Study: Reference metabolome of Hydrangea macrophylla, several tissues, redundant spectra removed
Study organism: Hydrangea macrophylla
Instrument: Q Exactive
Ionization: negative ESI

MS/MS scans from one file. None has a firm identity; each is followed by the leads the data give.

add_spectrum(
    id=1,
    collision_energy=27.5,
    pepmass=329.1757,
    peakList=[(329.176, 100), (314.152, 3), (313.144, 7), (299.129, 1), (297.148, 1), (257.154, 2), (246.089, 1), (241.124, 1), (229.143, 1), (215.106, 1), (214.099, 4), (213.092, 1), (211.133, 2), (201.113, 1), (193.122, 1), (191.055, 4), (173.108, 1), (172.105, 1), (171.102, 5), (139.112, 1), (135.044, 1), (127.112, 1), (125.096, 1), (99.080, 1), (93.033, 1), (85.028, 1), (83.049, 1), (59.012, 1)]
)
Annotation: Ion C20H25O4-, likely [M-H]- of C20H26O4; structure open.

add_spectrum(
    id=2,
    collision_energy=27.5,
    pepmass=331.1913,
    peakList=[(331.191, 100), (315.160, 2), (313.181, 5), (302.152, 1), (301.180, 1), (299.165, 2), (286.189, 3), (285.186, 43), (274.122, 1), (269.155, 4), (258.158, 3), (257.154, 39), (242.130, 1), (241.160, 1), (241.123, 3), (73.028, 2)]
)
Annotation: The ion is C20H27O4-.
Assigned peaks: 241.123 C16H17O2- | 257.154 C17H21O2- | 269.155 C18H21O2- | 313.181 C20H25O3- | 315.160 C19H23O4- | 331.191 C20H27O4- (precursor)

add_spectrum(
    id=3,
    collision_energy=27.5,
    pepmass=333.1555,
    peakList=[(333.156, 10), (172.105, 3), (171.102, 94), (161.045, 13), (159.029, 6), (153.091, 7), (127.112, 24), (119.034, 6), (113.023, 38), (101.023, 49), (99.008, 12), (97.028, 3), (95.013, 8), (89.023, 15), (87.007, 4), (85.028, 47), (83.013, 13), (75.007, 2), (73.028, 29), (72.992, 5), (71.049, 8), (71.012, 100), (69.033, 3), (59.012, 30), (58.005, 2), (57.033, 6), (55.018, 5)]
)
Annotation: Best ion formula, uncertain: C15H25O8-. This spectrum alone may not be enough to confirm it.

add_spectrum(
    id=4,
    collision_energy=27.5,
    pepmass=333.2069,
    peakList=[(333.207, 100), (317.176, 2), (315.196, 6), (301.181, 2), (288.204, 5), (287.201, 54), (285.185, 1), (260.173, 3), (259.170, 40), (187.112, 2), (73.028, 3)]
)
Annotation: The ion is C20H29O4-.

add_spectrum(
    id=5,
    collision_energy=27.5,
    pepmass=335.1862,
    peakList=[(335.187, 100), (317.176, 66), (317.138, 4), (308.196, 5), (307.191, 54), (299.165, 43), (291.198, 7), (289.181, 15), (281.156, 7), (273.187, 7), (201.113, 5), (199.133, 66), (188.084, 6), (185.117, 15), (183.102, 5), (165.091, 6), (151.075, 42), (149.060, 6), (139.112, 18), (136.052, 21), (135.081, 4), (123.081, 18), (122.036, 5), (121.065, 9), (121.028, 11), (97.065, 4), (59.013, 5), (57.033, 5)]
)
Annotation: The ion is C19H27O5-.

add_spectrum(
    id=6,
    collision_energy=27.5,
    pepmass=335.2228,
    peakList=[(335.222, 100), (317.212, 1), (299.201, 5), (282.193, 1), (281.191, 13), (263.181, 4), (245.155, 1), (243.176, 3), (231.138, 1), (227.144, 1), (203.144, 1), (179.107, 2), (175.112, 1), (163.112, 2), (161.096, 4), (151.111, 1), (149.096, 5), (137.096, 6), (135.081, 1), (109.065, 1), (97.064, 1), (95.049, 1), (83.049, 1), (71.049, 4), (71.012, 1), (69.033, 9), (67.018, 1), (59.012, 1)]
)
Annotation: Ion C20H31O4-, likely [M-H]- of C20H32O4; structure open.

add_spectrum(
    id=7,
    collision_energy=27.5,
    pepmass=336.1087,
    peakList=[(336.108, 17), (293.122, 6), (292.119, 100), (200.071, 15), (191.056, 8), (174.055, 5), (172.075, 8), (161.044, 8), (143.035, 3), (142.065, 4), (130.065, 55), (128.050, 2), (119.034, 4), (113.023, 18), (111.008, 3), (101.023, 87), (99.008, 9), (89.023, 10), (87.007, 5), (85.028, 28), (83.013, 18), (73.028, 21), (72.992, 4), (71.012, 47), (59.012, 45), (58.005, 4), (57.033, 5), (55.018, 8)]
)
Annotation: [M-H]- of C16H19NO7; a weak lead is N-glucopyranosyl indole-3-acetic acid, O=C(O)Cc1cn(C2OC(CO)C(O)C(O)C2O)c2ccccc12 or something close to it.

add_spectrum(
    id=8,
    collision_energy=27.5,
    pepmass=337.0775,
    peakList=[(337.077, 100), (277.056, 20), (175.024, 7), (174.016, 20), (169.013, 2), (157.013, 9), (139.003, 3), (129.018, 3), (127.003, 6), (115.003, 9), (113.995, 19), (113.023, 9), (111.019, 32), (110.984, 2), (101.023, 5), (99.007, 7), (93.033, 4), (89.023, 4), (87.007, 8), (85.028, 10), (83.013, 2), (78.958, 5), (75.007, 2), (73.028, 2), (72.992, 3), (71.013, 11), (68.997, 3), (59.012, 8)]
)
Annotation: Losses from the precursor: C2H4O2 to 277.056, C6H10O5 to 175.024, C6H12O6 to 157.013. No confident formula. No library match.
